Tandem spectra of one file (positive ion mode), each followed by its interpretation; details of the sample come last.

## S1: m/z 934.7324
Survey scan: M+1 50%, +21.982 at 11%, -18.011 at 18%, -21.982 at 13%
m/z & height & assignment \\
589.483 & 100 & C37H65O5+ \\
293.211 & 96 & C18H29O3+ \\
643.458 & 90 &  \\
277.216 & 60 & C18H29O2+ \\
881.686 & 60 & C55H93O8+ loss of 2 H2O + NH3 \\
603.462 & 47 & C37H63O6+ \\
605.477 & 46 & C37H65O6+ \\
275.200 & 45 & C18H27O2+ \\
95.085 & 45 & C7H11+ \\
615.496 & 30 & C39H67O5+ \\
631.496 & 28 &  \\
625.447 & 27 &  \\
121.101 & 27 & C9H13+ \\
575.501 & 27 & C37H67O4+ \\
863.678 & 27 &  \\
573.489 & 26 &  \\
339.289 & 25 & C21H39O3+ \\
601.450 & 23 &  \\
591.499 & 22 & C37H67O5+ \\
107.085 & 21 & C8H11+ \\
119.085 & 21 & C9H11+ \\
568.384 & 21 & C31H54NO8+ \\
585.450 & 21 & C37H61O5+ \\
97.101 & 20 & C7H13+ \\
389.198 & 20 & C25H27NO3+• \\
847.317 & 20 &  \\
259.204 & 18 &  \\
160.988 & 18 &  \\
Annotation: Best ion formula, uncertain: C55H100NO10+. Confidence 0.55. It comes off at 369 s. CE 35.

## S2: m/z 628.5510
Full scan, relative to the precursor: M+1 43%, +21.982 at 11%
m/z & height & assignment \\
89.059 & 100 &  \\
133.086 & 89 &  \\
575.503 & 83 & C37H67O4+ loss of 2 H2O + NH3 \\
313.273 & 73 & C19H37O3+ \\
415.254 & 68 &  \\
241.216 & 36 & C15H29O2+ \\
337.274 & 34 & C21H37O3+ \\
103.039 & 32 & C4H7O3+ \\
411.311 & 28 &  \\
593.505 & 25 &  \\
177.112 & 25 &  \\
95.085 & 24 & C7H11+ \\
85.101 & 21 & C6H13+ \\
109.101 & 17 & C8H13+ \\
81.070 & 13 & C6H9+ \\
87.044 & 12 & C4H7O2+ \\
97.101 & 10 & C7H13+ \\
439.379 & 10 & C27H51O4+ loss of C10H23NO2 \\
285.242 & 10 & C17H33O3+ \\
221.138 & 9 &  \\
429.234 & 9 &  \\
123.117 & 9 & C9H15+ \\
83.085 & 8 & C6H11+ \\
371.228 & 8 &  \\
131.070 & 8 & C6H11O3+ \\
103.075 & 7 & C5H11O2+ \\
327.201 & 7 &  \\
547.473 & 7 & C35H63O4+ loss of C2H11NO2 \\
Annotation: Best ion formula, uncertain: C37H74NO6+. It comes off at 369 s. CE 35.

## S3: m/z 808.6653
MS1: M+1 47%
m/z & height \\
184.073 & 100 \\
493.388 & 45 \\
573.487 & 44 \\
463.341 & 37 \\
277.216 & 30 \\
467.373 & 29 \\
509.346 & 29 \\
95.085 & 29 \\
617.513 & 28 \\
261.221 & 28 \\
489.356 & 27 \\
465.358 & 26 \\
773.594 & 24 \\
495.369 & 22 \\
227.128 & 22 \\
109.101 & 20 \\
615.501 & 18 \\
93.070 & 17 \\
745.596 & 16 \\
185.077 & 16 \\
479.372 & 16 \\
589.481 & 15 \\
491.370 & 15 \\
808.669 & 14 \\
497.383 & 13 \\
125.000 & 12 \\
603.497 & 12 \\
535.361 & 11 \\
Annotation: By mass alone: 109.101 C8H13+, 95.085 C7H11+, 93.070 C7H9+. Formula: undetermined. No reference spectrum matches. It comes off at 369 s. CE 35.

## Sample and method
Organism or sample type: Homo sapiens
Acquired on: Obitrap ID-X Tribrid
Material: tibial bone
Decomposition stage: Fresh
Time: 2-10 days (fresh, pre-placement)
Clinical group: deceased body donor
Method: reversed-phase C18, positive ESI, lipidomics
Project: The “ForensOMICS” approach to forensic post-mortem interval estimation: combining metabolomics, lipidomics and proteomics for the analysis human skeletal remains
